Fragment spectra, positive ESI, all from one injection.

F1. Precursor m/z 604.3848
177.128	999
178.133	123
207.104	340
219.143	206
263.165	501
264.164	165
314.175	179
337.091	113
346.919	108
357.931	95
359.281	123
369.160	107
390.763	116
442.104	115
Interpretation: Ion formula probably C34H54NO8+. Class: Benzene and substituted derivatives. Confidence 0.75. Retention 451 s.

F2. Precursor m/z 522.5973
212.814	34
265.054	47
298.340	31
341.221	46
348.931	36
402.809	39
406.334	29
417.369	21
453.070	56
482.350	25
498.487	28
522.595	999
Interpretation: Ion formula probably C36H76N+. Retention 675 s.

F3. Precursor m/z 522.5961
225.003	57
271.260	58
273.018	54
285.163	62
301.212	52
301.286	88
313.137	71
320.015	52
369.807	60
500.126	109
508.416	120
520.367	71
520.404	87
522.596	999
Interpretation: Ion formula probably C36H76N+. Retention 508 s.

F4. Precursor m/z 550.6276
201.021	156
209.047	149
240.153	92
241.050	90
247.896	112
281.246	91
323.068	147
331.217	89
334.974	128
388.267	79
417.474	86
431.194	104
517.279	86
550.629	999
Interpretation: Ion formula probably C38H80N+. Retention 438 s.

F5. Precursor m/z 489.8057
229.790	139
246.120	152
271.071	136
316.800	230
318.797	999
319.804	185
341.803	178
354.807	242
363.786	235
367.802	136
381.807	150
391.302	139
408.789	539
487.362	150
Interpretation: Reads as inorganic or metal-containing ion. Confidence 0.65. Retention 640 s.

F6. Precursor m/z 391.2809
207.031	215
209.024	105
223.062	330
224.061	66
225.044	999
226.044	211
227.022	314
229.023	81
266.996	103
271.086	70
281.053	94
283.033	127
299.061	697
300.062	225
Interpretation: Reads as siloxane background ion. Confidence 0.95. Retention 424 s.

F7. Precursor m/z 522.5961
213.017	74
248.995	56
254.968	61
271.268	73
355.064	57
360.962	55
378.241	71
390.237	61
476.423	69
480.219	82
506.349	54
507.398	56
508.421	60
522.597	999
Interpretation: Ion formula probably C36H76N+. Retention 537 s.

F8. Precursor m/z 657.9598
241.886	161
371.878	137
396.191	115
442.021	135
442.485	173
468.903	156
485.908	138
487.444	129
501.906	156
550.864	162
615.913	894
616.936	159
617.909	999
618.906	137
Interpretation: Reads as inorganic or metal-containing ion. Confidence 0.65. Retention 752 s.

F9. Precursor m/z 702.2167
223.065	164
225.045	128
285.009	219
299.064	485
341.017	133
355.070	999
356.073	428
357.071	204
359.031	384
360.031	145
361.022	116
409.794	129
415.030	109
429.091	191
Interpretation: Reads as siloxane background ion. Confidence 0.95. Retention 645 s.

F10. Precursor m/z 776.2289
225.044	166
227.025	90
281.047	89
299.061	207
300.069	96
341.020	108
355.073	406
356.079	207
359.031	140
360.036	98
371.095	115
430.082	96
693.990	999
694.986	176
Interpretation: Reads as siloxane background ion. This scan alone may not settle the call. Confidence 0.92. Retention 594 s.

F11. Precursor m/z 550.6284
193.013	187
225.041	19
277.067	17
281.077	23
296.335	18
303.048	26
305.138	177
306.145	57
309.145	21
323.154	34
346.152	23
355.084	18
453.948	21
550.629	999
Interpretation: Ion formula probably C38H80N+. Retention 647 s.

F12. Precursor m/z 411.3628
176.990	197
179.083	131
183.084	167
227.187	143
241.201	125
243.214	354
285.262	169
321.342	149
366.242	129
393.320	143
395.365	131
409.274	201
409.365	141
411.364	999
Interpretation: Ion formula probably C29H47O+. This scan alone may not settle the call. Much of the strong signal is not assigned to this ion. Retention 490 s.

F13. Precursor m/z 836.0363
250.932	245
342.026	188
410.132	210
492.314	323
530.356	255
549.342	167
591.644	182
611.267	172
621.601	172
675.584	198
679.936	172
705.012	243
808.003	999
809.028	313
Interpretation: Neutral losses: HCN to 809.028, C2H4 to 808.003. No formula scored well. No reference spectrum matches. Retention 749 s.

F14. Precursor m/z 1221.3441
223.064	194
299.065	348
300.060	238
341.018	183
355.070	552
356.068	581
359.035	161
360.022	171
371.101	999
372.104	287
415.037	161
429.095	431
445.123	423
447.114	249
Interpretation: Reads as siloxane background ion. This scan alone may not settle the call. Confidence 0.93. Retention 690 s.

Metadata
Mass spectrometer: maXis
Run details: method: C18 reversed phase, ESI, maXis Q-TOF; run type: blank
Data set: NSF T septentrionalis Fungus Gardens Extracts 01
